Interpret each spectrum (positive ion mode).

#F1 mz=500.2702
strong (>30%): 70.0660 [C4H8N+] 84.0815 [C5H10N+] 129.1026 [C6H13N2O+]
medium (5-30%): 72.0819 [C4H10N+] 84.0453 [C4H6NO+] 86.0972 [C5H12N+] 127.0877 [C6H11N2O+] 155.0822 [C7H11N2O2+] 215.1394 [C10H19N2O3+] 240.1358 [C11H18N3O3+] 260.1988 330.1865 500.2738 [C22H38N5O8+ precursor]
weak (<5%): 101.1084 102.0560 110.0725 130.0867 141.1030 147.1126 169.0988 169.1341 183.1486 187.1086 197.1292 213.0869 243.1711 [C12H23N2O3+] 247.1107 395.0157
Interpretation: Best ion formula, uncertain: C22H38N5O8+. Estimated probability 0.79. Elutes at 2.1 min.

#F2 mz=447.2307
strong (>30%): 70.0660 [C4H8N+] 72.0816 [C4H10N+] 86.0972 [C5H12N+] 104.0535 [C4H10NS+] 183.1497 [C10H19N2O+]
medium (5-30%): 56.0505 [C3H6N+] 74.0608 [C3H8NO+] 102.0556 [C4H8NO2+] 129.1027 [C6H13N2O+] 132.1027 [C6H14NO2+] 181.0981 [C9H13N2O2+] 187.1083 [C8H15N2O3+] 201.1057 [C9H17N2OS+] 201.1240 [C9H17N2O3+] 211.1447 [C11H19N2O2+] 217.0824 [C8H13N2O5+] 219.1344 [C9H19N2O4+] 229.0989 [C13H13N2O2+] 229.1188 [C10H17N2O4+] 233.1508 [C10H21N2O4+] 316.1873 [C14H26N3O5+] 342.1850 [C16H28N3O3S+] 447.2267 [C19H35N4O6S+ precursor]
weak (<5%): 84.0452 [C4H6NO+] 84.0815 [C5H10N+] 130.0502 [C5H8NO3+] 215.1045 215.1397 [C10H19N2O3+]
Interpretation: Best ion formula, uncertain: C19H35N4O6S+. A better scan would help confirm this. Estimated probability 0.60. Elutes at 2.3 min.

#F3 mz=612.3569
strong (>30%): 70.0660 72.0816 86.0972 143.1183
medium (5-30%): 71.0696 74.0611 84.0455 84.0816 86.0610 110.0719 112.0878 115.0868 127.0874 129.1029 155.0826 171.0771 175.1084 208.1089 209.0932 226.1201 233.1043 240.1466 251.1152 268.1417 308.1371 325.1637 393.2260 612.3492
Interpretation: Fragments with one fitting formula: 171.0771 C7H11N2O3+, 155.0826 C7H11N2O2+, 143.1183 C7H15N2O+, 129.1029 C6H13N2O+, 127.0874 C6H11N2O+, 115.0868 C5H11N2O+, 110.0719 C5H8N3+, 86.0972 C5H12N+, 84.0816 C5H10N+, 72.0816 C4H10N+. Possible markers: 86.0972 (leucine or isoleucine immonium). Elutes at 3.0 min.

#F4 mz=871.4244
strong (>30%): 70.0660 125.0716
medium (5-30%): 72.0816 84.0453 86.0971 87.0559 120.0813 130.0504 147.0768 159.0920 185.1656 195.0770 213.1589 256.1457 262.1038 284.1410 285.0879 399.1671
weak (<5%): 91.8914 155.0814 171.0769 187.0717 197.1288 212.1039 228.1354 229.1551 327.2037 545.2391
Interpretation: Fragments with one fitting formula: 159.0920 C10H11N2+, 147.0768 C5H11N2O3+, 130.0504 C5H8NO3+, 125.0716 C6H9N2O+, 120.0813 C8H10N+, 87.0559 C3H7N2O+, 86.0971 C5H12N+, 72.0816 C4H10N+, 70.0660 C4H8N+. Possible markers: 159.0920 (tryptophan immonium), 86.0971 (leucine or isoleucine immonium), 70.0660 (proline immonium). Elutes at 5.1 min.

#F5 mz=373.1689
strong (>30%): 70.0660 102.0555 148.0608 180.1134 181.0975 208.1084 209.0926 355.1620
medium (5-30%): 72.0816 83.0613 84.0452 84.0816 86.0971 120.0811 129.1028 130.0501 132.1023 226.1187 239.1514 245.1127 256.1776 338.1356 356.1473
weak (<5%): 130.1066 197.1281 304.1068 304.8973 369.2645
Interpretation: Fragments with one fitting formula: 132.1023 C6H14NO2+, 130.0501 C5H8NO3+, 129.1028 C6H13N2O+, 120.0811 C8H10N+, 102.0555 C4H8NO2+, 86.0971 C5H12N+, 84.0816 C5H10N+, 84.0452 C4H6NO+, 83.0613 C4H7N2+, 72.0816 C4H10N+, 70.0660 C4H8N+. Possible markers: 86.0971 (leucine or isoleucine immonium), 84.0452 (glutamate or glutamine fragment), 70.0660 (proline immonium). Elutes at 5.8 min.

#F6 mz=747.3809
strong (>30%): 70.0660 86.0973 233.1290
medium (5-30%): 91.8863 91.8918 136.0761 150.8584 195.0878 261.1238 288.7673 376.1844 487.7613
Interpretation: Fragments with one fitting formula: 136.0761 C8H10NO+, 86.0973 C5H12N+, 70.0660 C4H8N+. Possible markers: 86.0973 (leucine or isoleucine immonium), 70.0660 (proline immonium). Elutes at 7.5 min.

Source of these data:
Organism or sample type: Akkermansia muciniphila
Mass spectrometer: Q Exactive
Study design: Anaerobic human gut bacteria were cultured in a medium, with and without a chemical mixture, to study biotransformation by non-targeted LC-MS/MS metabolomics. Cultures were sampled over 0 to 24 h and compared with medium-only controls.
This injection: time: 24 h; method: C18 reverse phase, positive ESI, Q Exactive; extract: methanol-water 4:1; treatment: no chemical mixture (control); strain: ATCC BAA-835
Data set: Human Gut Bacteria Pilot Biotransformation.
